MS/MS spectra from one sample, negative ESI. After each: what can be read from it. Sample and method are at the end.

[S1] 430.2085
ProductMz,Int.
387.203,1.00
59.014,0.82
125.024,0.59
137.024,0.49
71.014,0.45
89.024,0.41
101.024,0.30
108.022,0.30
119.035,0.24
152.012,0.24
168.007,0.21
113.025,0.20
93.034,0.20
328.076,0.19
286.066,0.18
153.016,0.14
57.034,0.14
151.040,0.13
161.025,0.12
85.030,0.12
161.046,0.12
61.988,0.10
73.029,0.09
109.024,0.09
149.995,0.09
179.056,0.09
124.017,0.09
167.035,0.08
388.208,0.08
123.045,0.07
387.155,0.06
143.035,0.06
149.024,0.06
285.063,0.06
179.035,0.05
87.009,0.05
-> Best ion formula, uncertain: C20H32NO9-. (p = 0.59). Energy setting: 27.5.
Peaks: m/z 57.034 C3H5O-; m/z 59.014 C2H3O2-; m/z 71.014 C3H3O2-; m/z 73.029 C3H5O2-; m/z 85.030 C4H5O2-; m/z 87.009 C3H3O3-; m/z 89.024 C3H5O3-; m/z 93.034 C6H5O-; m/z 101.024 C4H5O3-; m/z 108.022 C6H4O2-•; m/z 113.025 C5H5O3-; m/z 119.035 C4H7O4-; m/z 123.045 C7H7O2-; m/z 125.024 C6H5O3-; m/z 137.024 C7H5O3-; m/z 143.035 C6H7O4-; m/z 149.024 C8H5O3-; m/z 151.040 C8H7O3-; m/z 152.012 C7H4O4-•; m/z 161.025 C9H5O3-; m/z 161.046 C6H9O5-; m/z 167.035 C8H7O4-; m/z 168.007 C7H4O5-•; m/z 179.035 C9H7O4-; m/z 179.056 C6H11O6-; m/z 285.063 C12H13O8-; m/z 387.203 C19H31O8- (HNCO lost)

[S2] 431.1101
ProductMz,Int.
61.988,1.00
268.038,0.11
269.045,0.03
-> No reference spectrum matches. Ranked ion formulas (unconfirmed): C20H19N2O9- (score 0.44, explains 88%). Energy setting: 27.5.

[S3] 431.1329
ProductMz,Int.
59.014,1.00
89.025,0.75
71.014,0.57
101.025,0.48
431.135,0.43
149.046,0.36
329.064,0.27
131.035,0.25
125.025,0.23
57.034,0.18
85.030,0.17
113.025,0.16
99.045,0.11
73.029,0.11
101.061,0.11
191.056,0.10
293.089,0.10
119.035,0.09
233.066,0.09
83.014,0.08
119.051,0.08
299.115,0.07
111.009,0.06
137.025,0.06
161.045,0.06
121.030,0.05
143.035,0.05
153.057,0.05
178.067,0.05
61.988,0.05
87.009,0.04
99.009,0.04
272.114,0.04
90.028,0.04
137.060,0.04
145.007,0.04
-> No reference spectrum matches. Ranked ion formulas (unconfirmed): C15H28O12P- (score 0.48, explains 100%); C22H23O9- (score 0.26, explains 95%). Fragments with one fitting formula: 125.025 C6H5O3-, 113.025 C5H5O3-, 111.009 C5H3O3-, 101.061 C5H9O2-, 101.025 C4H5O3-, 99.045 C5H7O2-, 89.025 C3H5O3-, 85.030 C4H5O2-, 83.014 C4H3O2-, 73.029 C3H5O2-, 71.014 C3H3O2-, 59.014 C2H3O2-, 57.034 C3H5O-. Energy setting: 27.5.

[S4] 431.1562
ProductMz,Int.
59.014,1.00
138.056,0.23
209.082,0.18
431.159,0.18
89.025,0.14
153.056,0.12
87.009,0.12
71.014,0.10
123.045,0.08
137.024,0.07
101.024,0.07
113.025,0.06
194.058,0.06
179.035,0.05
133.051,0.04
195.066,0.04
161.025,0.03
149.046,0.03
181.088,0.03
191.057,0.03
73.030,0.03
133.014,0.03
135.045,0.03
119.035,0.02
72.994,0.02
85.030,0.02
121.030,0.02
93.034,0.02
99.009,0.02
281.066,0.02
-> Tentatively Syringin, COc1cc(C=CCO)cc(OC)c1OC1OC(CO)C(O)C(O)C1O or a related isomer (C17H24O9, [M+CH3COO]-). Class: Organooxygen compounds. (p = 0.67). Energy setting: 27.5.
Structure candidates for C17H24O9 [M+CH3COO]-, most likely first: Syringin, COc1cc(C=CCO)cc(OC)c1OC1OC(CO)C(O)C(O)C1O 0.67; COc1ccc(C=CCO)c(OC)c1OC1OC(CO)C(O)C(O)C1O 0.05; COc1cc(C=CCO)c(OC)c(OC2OC(CO)C(O)C(O)C2O)c1 0.04; other 0.24
Peaks: m/z 59.014 C2H3O2-; m/z 71.014 C3H3O2-; m/z 87.009 C3H3O3-; m/z 89.025 C3H5O3-; m/z 101.024 C4H5O3-; m/z 113.025 C5H5O3-; m/z 123.045 C7H7O2-; m/z 137.024 C7H5O3-; m/z 153.056 C8H9O3-; m/z 179.035 C9H7O4-; m/z 209.082 C11H13O4-; m/z 431.159 C19H27O11- precursor

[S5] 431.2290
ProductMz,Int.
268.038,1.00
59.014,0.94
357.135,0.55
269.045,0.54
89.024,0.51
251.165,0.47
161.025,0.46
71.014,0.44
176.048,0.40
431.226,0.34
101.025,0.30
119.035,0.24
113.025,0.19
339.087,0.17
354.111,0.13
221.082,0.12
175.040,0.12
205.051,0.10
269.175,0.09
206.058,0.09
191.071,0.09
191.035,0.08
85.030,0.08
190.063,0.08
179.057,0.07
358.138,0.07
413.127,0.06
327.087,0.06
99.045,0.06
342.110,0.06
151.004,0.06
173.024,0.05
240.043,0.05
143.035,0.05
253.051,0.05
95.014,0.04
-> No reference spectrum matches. No confident formula. Precursor loses C6H12O6 to 251.165. Fragments with one fitting formula: 113.025 C5H5O3-, 101.025 C4H5O3-, 99.045 C5H7O2-, 89.024 C3H5O3-, 85.030 C4H5O2-, 71.014 C3H3O2-, 59.014 C2H3O2-. Energy setting: 27.5.

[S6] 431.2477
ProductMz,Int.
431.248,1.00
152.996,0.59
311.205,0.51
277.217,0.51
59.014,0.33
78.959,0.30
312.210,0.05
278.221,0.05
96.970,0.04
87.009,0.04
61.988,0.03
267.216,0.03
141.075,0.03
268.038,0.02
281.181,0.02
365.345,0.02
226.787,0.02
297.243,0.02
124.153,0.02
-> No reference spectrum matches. No confident formula. Fragments with one fitting formula: 87.009 C3H3O3-, 59.014 C2H3O2-. Energy setting: 27.5.

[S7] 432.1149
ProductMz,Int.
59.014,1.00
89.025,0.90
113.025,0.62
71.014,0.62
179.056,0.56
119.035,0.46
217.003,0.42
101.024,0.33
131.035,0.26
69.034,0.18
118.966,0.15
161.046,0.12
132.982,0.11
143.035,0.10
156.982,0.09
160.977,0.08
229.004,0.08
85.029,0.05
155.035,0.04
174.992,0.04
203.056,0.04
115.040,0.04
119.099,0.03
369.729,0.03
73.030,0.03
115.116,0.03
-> Best ion formula, uncertain: C17H22NO12-. (p = 0.79). Energy setting: 27.5.
Peaks: m/z 59.014 C2H3O2-; m/z 69.034 C4H5O-; m/z 71.014 C3H3O2-; m/z 85.029 C4H5O2-; m/z 89.025 C3H5O3-; m/z 101.024 C4H5O3-; m/z 113.025 C5H5O3-; m/z 119.035 C4H7O4-; m/z 131.035 C5H7O4-; m/z 143.035 C6H7O4-; m/z 155.035 C7H7O4-; m/z 161.046 C6H9O5-; m/z 179.056 C6H11O6-

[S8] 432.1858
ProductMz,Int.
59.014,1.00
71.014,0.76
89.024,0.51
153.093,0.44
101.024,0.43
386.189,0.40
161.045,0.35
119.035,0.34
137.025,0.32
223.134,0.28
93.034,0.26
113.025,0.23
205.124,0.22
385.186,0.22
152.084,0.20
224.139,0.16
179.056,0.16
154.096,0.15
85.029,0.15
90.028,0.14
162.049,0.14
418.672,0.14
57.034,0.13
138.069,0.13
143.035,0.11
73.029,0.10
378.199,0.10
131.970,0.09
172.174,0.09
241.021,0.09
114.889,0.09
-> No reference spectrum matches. Ranked ion formulas (unconfirmed): C19H30NO10- (score 0.31, explains 84%). Fragments with one fitting formula: 153.093 C9H13O2-, 113.025 C5H5O3-, 101.024 C4H5O3-, 89.024 C3H5O3-, 85.029 C4H5O2-, 73.029 C3H5O2-, 71.014 C3H3O2-, 59.014 C2H3O2-, 57.034 C3H5O-. Energy setting: 27.5.

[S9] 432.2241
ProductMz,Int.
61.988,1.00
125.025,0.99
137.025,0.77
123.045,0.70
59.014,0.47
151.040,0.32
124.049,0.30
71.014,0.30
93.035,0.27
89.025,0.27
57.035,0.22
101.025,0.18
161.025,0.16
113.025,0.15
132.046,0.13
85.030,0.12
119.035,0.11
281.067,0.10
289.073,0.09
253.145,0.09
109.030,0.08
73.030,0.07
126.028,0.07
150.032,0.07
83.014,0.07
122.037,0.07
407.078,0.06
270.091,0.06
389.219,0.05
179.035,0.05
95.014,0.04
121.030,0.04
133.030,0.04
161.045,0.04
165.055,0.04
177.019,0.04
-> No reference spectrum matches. No confident formula. Fragments with one fitting formula: 125.025 C6H5O3-, 123.045 C7H7O2-, 113.025 C5H5O3-, 109.030 C6H5O2-, 101.025 C4H5O3-, 93.035 C6H5O-, 89.025 C3H5O3-, 85.030 C4H5O2-, 83.014 C4H3O2-, 73.030 C3H5O2-, 71.014 C3H3O2-, 59.014 C2H3O2-, 57.035 C3H5O-. Energy setting: 27.5.

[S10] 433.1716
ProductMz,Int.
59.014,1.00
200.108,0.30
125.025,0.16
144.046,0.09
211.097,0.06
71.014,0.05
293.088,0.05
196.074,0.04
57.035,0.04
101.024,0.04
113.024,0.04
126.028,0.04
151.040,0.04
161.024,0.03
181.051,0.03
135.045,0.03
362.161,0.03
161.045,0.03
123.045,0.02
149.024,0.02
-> C19H29O11-; most likely C19H30O11 as [M-H]-. No structure assigned. (p = 0.77). Energy setting: 27.5.
Peaks: m/z 59.014 C2H3O2-; m/z 71.014 C3H3O2-; m/z 125.025 C6H5O3-; m/z 211.097 C11H15O4-; m/z 293.088 C11H17O9-

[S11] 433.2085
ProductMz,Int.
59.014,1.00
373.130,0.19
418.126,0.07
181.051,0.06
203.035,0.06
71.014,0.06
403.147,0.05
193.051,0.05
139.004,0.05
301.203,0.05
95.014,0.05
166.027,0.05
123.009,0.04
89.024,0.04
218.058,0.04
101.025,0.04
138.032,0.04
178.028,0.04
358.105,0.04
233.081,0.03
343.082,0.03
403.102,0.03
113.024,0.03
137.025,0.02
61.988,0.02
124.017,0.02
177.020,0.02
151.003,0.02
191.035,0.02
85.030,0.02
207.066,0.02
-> Best ion formula, uncertain: C20H33O10-. (p = 0.78). Energy setting: 27.5.
Peaks: m/z 59.014 C2H3O2-; m/z 71.014 C3H3O2-; m/z 89.024 C3H5O3-; m/z 95.014 C5H3O2-; m/z 181.051 C9H9O4-; m/z 193.051 C10H9O4-; m/z 203.035 C11H7O4-; m/z 301.203 C16H29O5-

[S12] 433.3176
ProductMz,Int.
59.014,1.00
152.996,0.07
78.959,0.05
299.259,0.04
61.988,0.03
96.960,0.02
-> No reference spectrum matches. Ranked ion formulas (unconfirmed): C23H45O7- (score 0.65, explains 48%); C24H41N4O3- (score 0.24, explains 55%). If C23H45O7-: fragment formulas: 299.259 C18H35O3-, 59.014 C2H3O2-. Energy setting: 27.5.

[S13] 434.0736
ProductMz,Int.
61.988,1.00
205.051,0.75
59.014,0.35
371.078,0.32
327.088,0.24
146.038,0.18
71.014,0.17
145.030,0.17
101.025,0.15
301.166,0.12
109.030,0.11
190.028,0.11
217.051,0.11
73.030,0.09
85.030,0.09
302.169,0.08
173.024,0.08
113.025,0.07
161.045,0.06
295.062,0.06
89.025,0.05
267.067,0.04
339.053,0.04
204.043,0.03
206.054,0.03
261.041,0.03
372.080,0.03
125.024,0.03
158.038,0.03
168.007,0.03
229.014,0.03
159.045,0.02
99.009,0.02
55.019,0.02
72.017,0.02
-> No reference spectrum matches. Ranked ion formulas (unconfirmed): C19H16NO11- (score 0.72, explains 93%); C20H20NO6S2- (score 0.13, explains 93%). If C19H16NO11-: peaks explained: 339.053 C18H11O7-, 327.088 C18H15O6-, 295.062 C17H11O5-, 267.067 C16H11O4-, 217.051 C12H9O4-, 205.051 C11H9O4-, 161.045 C6H9O5-, 145.030 C9H5O2-, 113.025 C5H5O3-, 109.030 C6H5O2-, 101.025 C4H5O3-, 89.025 C3H5O3-, 85.030 C4H5O2-, 73.030 C3H5O2-, 71.014 C3H3O2-, 59.014 C2H3O2-. Energy setting: 27.5.

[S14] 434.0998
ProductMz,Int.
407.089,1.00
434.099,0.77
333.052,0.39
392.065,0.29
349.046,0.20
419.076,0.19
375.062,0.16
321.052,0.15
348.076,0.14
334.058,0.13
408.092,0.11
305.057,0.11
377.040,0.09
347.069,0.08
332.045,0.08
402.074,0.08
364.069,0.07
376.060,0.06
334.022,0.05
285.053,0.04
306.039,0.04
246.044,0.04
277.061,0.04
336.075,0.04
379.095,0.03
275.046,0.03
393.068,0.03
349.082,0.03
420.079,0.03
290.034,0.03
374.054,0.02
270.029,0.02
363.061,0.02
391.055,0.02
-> Best ion formula, uncertain: C20H15F7NO2-. (p = 0.59). Energy setting: 27.5.
Peaks: m/z 285.053 C12H8F7-; m/z 306.039 C10H7F7NO2-; m/z 321.052 C15H8F7-; m/z 333.052 C16H8F7-; m/z 347.069 C17H10F7- (C3H5NO2 lost); m/z 348.076 C17H11F7-•; m/z 375.062 C18H10F7O- (C2H5NO lost); m/z 376.060 C17H9F7NO- (C3H6O lost); m/z 392.065 C18H11F7O2-•; m/z 402.074 C19H11F7NO- (CH4O lost); m/z 407.089 C19H14F7O2- (HCN lost); m/z 419.076 C19H12F7NO2-•; m/z 434.099 C20H15F7NO2- precursor

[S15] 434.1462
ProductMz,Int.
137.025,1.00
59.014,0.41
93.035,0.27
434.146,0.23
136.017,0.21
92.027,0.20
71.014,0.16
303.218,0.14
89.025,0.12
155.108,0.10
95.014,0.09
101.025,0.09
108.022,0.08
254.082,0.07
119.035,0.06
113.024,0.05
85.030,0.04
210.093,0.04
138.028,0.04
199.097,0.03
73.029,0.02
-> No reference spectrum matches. Ranked ion formulas (unconfirmed): C21H24NO9- (score 0.89, explains 89%). Top candidate: [M-H]- of C21H25NO9. If C21H24NO9-: fragments: 254.082 C15H12NO3-, 155.108 C9H15O2-, 137.025 C7H5O3-, 119.035 C4H7O4-, 113.024 C5H5O3-, 101.025 C4H5O3-, 95.014 C5H3O2-, 93.035 C6H5O-, 89.025 C3H5O3-, 85.030 C4H5O2-, 71.014 C3H3O2-, 59.014 C2H3O2-. Energy setting: 27.5.

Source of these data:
Species named by the depositors: Clematis chinensis
Acquired on: Q Exactive
Study: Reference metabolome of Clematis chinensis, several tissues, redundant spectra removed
